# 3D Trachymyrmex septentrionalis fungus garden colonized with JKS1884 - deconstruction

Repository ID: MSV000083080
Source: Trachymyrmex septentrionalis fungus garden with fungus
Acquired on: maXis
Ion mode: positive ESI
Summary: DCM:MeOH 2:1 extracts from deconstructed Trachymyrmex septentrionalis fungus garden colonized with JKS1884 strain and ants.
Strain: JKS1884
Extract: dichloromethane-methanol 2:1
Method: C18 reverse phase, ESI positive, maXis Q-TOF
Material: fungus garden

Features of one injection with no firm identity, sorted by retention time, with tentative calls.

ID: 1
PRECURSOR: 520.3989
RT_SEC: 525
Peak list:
MZ 102.072; y 8 / MZ 149.096; y 14; ann C10H13O+ / MZ 191.108; y 29; ann C12H15O2+ / MZ 207.182; y 8 / MZ 208.134; y 12; ann C12H18NO2+
MZ 232.129; y 21 / MZ 250.146; y 100; ann C14H20NO3+ / MZ 251.146; y 18 / MZ 270.323; y 12 / MZ 278.136; y 15
MZ 296.150; y 25; ann C15H22NO5+ / MZ 408.277; y 11; ann C23H38NO5+ / MZ 410.287; y 8 / MZ 518.567; y 22
END
Ion formula probably C31H54NO5+. Estimated probability 0.60.

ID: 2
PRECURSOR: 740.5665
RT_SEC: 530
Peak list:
MZ 259.243; y 16; ann C19H31+ / MZ 266.247; y 49; ann C17H32NO+ / MZ 267.250; y 9 / MZ 276.268; y 100; ann C19H34N+ / MZ 277.271; y 22
MZ 294.279; y 13; ann C19H36NO+ / MZ 362.306; y 18; ann C23H40NO2+ / MZ 380.313; y 10 / MZ 496.489; y 12; ann C35H62N+ / MZ 512.481; y 12
MZ 524.482; y 25 / MZ 525.488; y 10 / MZ 542.493; y 21; ann C36H64NO2+ / MZ 560.502; y 11
END
Ion C42H78NO9+, likely [M+H]+ of C42H77NO9; structure open. Estimated probability 0.93.

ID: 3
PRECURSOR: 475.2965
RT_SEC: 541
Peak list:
MZ 132.096; y 3 / MZ 149.137; y 4 / MZ 197.176; y 4 / MZ 251.046; y 100; ann C12H12O4P+ / MZ 252.055; y 10
MZ 253.044; y 6 / MZ 307.110; y 53; ann C16H20O4P+ / MZ 308.111; y 8 / MZ 309.124; y 3 / MZ 361.211; y 3
MZ 363.170; y 48 / MZ 364.177; y 12 / MZ 472.433; y 3 / MZ 473.362; y 9
END
Ion C28H44O4P+, likely [M+H]+ of C28H43O4P; structure open. Class: Organic phosphoric acids and derivatives. Estimated probability 0.87.
Chance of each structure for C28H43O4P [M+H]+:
  0.30 bis(2,4-ditert-butylphenyl) hydrogen phosphate, CC(C)(C)c1ccc(OP(=O)(O)Oc2ccc(C(C)(C)C)cc2C(C)(C)C)c(C(C)(C)C)c1
  0.07 bis(2,6-ditert-butylphenyl) hydrogen phosphate, CC(C)(C)c1cccc(C(C)(C)C)c1OP(=O)(O)Oc1c(C(C)(C)C)cccc1C(C)(C)C
  0.04 CC(C)(C)CC(C)(C)c1ccc(OP(=O)(O)Oc2ccc(C(C)(C)CC(C)(C)C)cc2)cc1
  0.03 bis(3,5-ditert-butylphenyl) hydrogen phosphate, CC(C)(C)c1cc(OP(=O)(O)Oc2cc(C(C)(C)C)cc(C(C)(C)C)c2)cc(C(C)(C)C)c1
  0.56 something else

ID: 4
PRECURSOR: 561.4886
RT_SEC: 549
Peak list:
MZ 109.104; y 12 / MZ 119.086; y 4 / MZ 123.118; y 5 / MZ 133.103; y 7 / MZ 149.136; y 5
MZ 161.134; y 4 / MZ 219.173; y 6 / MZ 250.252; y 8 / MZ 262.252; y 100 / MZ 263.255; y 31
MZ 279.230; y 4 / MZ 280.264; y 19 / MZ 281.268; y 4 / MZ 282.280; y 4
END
Ion formula probably C36H65O4+. This spectrum alone may not be enough to confirm it. Some main peaks are unassigned, so the spectrum may be mixed.

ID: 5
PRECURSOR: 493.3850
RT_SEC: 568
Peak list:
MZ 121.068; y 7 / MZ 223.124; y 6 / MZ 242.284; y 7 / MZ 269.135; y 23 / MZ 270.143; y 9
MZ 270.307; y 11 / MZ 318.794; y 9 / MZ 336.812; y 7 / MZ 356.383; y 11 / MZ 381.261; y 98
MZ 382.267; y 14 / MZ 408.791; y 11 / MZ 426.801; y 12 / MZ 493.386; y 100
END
Candidate ion formulas, none certain: C25H53N2O7+ (52% of fragment height).

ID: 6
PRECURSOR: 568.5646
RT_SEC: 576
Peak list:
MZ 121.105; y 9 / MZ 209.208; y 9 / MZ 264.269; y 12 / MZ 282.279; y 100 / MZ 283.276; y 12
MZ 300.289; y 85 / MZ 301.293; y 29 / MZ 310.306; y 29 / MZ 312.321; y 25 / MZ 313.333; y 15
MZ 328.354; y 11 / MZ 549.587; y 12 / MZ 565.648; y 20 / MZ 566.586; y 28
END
Candidate ion formulas, none certain: C36H74NO3+ (34% of fragment height).

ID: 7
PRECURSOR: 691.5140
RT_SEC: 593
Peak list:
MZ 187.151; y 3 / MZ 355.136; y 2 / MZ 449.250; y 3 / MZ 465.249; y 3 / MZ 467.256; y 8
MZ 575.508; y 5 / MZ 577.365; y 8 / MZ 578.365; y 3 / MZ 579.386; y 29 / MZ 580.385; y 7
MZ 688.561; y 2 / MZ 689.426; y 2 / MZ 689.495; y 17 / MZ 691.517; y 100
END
Unassigned.

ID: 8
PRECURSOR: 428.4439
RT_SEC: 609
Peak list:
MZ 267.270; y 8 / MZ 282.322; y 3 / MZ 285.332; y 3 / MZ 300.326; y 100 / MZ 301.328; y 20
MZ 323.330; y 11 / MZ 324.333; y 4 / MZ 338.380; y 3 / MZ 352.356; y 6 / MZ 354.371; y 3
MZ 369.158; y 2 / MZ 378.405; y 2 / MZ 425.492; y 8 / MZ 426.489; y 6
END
Candidate ion formulas, none certain: C27H58NO2+ (27% of fragment height).
